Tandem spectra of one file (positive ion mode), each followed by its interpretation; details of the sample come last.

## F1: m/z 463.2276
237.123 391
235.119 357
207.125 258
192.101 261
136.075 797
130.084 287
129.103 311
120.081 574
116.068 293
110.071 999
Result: Fragments with one fitting formula: 129.103 C6H13N2O+, 120.081 C8H10N+. Possible markers: 120.081 (phenylalanine immonium). Candidate ion formulas, none certain: C21H31N6O6+ (100% of fragment height). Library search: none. Elutes at 4.3 min.

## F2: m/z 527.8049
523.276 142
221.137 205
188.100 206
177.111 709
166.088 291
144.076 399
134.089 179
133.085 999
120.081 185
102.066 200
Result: Fragments with one fitting formula: 144.076 C5H10N3O2+, 120.081 C8H10N+. Possible markers: 120.081 (phenylalanine immonium). No confident formula. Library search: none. Elutes at 4.8 min.

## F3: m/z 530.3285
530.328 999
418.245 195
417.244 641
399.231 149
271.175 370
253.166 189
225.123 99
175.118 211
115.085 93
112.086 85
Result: Likely formula C23H43N7O7 ([M+H]+, ion C23H44N7O7+). Elutes at 4.2 min.
Peaks: m/z 112.086 C5H10N3+; m/z 115.085 C5H11N2O+; m/z 175.118 C6H15N4O2+; m/z 225.123 C11H17N2O3+; m/z 271.175 C12H23N4O3+; m/z 399.231 C17H31N6O5+; m/z 417.244 C17H33N6O6+; m/z 530.328 precursor

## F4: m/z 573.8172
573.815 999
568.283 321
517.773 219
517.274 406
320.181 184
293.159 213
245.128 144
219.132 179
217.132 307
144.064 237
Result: No confident formula. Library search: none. Elutes at 4.5 min.

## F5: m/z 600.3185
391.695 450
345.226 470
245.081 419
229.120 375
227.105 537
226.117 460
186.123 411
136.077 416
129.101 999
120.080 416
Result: Fragments with one fitting formula: 120.080 C8H10N+. Possible markers: 120.080 (phenylalanine immonium). No confident formula. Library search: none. Elutes at 4.6 min.

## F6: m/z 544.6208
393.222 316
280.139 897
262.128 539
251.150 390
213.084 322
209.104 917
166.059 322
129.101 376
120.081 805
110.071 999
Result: Fragments with one fitting formula: 120.081 C8H10N+. Possible markers: 120.081 (phenylalanine immonium). No confident formula. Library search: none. Elutes at 4.4 min.

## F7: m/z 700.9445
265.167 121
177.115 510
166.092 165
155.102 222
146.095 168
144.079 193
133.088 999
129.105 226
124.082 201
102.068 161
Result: No confident formula. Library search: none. Elutes at 5.3 min.

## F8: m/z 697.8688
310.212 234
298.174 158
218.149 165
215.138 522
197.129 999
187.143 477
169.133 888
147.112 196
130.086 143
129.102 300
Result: Fragments with one fitting formula: 147.112 C6H15N2O2+. No confident formula. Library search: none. Elutes at 4.2 min.

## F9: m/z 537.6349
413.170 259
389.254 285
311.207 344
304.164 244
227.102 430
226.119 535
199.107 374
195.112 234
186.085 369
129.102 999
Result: No confident formula. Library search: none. Elutes at 4.2 min.

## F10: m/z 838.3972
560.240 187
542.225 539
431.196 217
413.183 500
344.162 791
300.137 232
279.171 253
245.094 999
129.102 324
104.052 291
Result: Ion formula probably C38H60N7O12S+. Elutes at 5.9 min.
Peaks: m/z 104.052 C4H10NS+; m/z 129.102 C6H13N2O+

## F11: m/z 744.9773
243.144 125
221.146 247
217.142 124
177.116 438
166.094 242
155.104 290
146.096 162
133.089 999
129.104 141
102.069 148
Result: Fragments with one fitting formula: 146.096 C10H12N+. No confident formula. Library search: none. Elutes at 5.3 min.

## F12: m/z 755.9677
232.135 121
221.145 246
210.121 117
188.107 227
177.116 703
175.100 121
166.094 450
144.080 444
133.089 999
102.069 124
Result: Fragments with one fitting formula: 144.080 C10H10N+. No confident formula. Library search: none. Elutes at 5.3 min.

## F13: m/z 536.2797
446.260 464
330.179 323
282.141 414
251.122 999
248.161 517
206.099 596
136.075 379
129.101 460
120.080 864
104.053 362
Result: Fragments with one fitting formula: 120.080 C8H10N+. Possible markers: 120.080 (phenylalanine immonium). No confident formula. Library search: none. Elutes at 4.7 min.

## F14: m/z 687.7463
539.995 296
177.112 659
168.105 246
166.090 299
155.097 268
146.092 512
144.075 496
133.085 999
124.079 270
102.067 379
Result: No confident formula. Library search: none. Elutes at 5.7 min.

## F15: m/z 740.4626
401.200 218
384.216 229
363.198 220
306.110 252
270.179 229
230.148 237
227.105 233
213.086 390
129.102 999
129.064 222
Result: Ion formula probably C32H70NO17+. A better scan would help confirm this. Elutes at 4.3 min.

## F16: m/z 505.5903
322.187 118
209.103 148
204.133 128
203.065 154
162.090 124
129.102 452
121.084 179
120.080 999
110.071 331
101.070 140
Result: Fragments with one fitting formula: 120.080 C8H10N+, 101.070 C4H9N2O+. Possible markers: 120.080 (phenylalanine immonium). No confident formula. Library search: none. Elutes at 4.4 min.

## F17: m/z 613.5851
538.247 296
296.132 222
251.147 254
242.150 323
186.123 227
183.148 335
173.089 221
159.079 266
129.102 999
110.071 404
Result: Candidate ion formulas, none certain: C37H77N2O4+ (55% of fragment height). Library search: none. Elutes at 4.5 min.

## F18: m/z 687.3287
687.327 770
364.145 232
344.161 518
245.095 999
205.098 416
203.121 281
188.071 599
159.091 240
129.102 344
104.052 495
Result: No confident formula. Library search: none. Elutes at 6.4 min.

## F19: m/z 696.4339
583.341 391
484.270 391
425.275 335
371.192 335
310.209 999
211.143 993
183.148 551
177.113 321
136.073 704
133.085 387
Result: Ion formula probably C30H66NO16+. A better scan would help confirm this. Elutes at 4.2 min.

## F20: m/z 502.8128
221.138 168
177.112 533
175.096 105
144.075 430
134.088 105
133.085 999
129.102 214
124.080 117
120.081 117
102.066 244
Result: Fragments with one fitting formula: 144.075 C5H10N3O2+, 120.081 C8H10N+. No confident formula. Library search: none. Elutes at 4.8 min.

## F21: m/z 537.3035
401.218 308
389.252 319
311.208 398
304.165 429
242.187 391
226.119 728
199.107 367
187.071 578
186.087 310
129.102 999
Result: No confident formula. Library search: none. Elutes at 4.2 min.

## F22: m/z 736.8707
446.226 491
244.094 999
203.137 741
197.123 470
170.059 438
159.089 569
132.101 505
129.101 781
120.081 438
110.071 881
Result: Fragments with one fitting formula: 120.081 C8H10N+. Possible markers: 120.081 (phenylalanine immonium). No confident formula. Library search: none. Elutes at 4.3 min.

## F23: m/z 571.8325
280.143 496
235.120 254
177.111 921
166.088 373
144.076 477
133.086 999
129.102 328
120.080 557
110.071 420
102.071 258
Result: Fragments with one fitting formula: 120.080 C8H10N+. Possible markers: 120.080 (phenylalanine immonium). No confident formula. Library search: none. Elutes at 5.0 min.

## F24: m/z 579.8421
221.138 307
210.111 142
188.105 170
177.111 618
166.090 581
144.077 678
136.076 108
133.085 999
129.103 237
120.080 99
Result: Fragments with one fitting formula: 129.103 C6H13N2O+, 120.080 C8H10N+. No confident formula. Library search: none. Elutes at 4.9 min.

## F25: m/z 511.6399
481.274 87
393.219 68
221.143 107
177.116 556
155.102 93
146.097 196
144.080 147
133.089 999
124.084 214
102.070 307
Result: Fragments with one fitting formula: 146.097 C10H12N+, 144.080 C10H10N+. No confident formula. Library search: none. Elutes at 5.4 min.

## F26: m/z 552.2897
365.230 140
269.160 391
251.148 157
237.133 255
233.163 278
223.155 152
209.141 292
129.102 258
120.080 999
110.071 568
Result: Fragments with one fitting formula: 120.080 C8H10N+. Possible markers: 120.080 (phenylalanine immonium). No confident formula. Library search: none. Elutes at 4.5 min.

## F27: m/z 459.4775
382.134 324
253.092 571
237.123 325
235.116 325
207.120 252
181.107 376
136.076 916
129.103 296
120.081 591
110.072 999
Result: Fragments with one fitting formula: 136.076 C8H10NO+, 129.103 C6H13N2O+, 120.081 C8H10N+. Possible markers: 136.076 (tyrosine immonium), 120.081 (phenylalanine immonium). No confident formula. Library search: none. Elutes at 4.2 min.

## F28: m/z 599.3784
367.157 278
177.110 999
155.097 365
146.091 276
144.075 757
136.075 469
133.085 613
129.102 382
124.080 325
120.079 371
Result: Fragments with one fitting formula: 146.091 C5H12N3O2+, 144.075 C5H10N3O2+. No confident formula. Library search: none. Elutes at 5.0 min.

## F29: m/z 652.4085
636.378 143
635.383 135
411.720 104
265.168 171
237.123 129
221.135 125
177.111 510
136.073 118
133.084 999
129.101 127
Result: Likely HO-PEG14-OH, OCCOCCOCCOCCOCCOCCOCCOCCOCCOCCOCCOCCOCCOCCO (C28H58O15, [M+NH4]+). Likely class: Organooxygen compounds. Elutes at 4.1 min.
Peaks: m/z 133.084 C6H13O3+; m/z 177.111 C8H17O4+; m/z 635.383 C28H59O15+ loss of NH3; m/z 636.378 C27H58NO15+ loss of CH4
Candidates for C28H58O15 [M+NH4]+, with the chance of each: 0.85 HO-PEG14-OH, OCCOCCOCCOCCOCCOCCOCCOCCOCCOCCOCCOCCOCCOCCO; 0.15 not listed

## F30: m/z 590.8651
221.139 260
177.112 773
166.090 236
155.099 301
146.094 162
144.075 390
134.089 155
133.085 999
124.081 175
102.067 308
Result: Fragments with one fitting formula: 144.075 C5H10N3O2+. No confident formula. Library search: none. Elutes at 5.0 min.

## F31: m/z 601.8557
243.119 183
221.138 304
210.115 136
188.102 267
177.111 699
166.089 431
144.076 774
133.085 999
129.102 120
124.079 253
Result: No confident formula. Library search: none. Elutes at 5.0 min.

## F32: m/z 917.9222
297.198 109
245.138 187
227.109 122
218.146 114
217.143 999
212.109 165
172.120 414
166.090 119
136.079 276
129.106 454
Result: No confident formula. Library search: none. Elutes at 5.3 min.

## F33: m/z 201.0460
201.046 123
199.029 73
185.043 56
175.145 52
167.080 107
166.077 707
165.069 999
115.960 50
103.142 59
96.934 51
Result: Composition C13H10Cl+; not identified further. Likely class: Benzene and substituted derivatives. A better scan would help confirm this. Elutes at 5.9 min.
Peaks: m/z 165.069 C13H9+ loss of HCl; m/z 201.046 precursor
Candidates for C13H11ClO [M+H-H2O]+, with the chance of each: 0.21 4-Chlorobenzhydrol, OC(c1ccccc1)c1ccc(Cl)cc1; 0.07 (2-chlorophenyl)(phenyl)methanol, OC(c1ccccc1)c1ccccc1Cl; 0.72 not listed

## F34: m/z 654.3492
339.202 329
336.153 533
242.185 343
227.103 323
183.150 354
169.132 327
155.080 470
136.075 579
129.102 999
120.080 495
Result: Ion formula probably C34H48N5O8+. This spectrum alone may not be enough to confirm it. Elutes at 4.6 min.
Peaks: m/z 120.080 C8H10N+; m/z 129.102 C6H13N2O+; m/z 136.075 C8H10NO+; m/z 155.080 C7H11N2O2+; m/z 183.150 C10H19N2O+; m/z 227.103 C10H15N2O4+; m/z 242.185 C12H24N3O2+
Candidates for C34H47N5O8 [M+H]+, with the chance of each: 0.24 CC(C)CC(NC(=O)C1CCCN1C(=O)C(NC(=O)C(Cc1ccc(O)cc1)NC(=O)C(N)Cc1ccc(O)cc1)C(C)C)C(=O)O; 0.06 CCC(C)C(NC(=O)C1CCCN1C(=O)C(NC(=O)C(Cc1ccc(O)cc1)NC(=O)C(N)Cc1ccc(O)cc1)C(C)C)C(=O)O (in silico); 0.70 not listed

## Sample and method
Organism or sample type: Homo sapiens
MS platform: maXis
Preparation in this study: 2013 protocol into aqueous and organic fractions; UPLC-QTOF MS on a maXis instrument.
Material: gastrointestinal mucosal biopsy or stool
Method: aqueous extract, maXis
Data set: Human dataset
Tags: Human, Gastrointestinal tract
